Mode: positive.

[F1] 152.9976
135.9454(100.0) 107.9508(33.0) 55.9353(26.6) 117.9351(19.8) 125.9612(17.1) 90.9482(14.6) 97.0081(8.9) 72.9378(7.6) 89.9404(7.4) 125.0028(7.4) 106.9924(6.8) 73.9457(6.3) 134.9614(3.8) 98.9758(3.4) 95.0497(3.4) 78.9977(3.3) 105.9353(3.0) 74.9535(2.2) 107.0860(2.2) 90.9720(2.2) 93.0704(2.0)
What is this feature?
Reads as inorganic or metal-containing ion. tR 109 s.

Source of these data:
Source given for the study: C57BL/6
Mass spectrometer: Q-Exactive
Study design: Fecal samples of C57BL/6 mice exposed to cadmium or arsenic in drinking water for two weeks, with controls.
Sample: method: nanoLC Q-Exactive positive DDA
Dataset: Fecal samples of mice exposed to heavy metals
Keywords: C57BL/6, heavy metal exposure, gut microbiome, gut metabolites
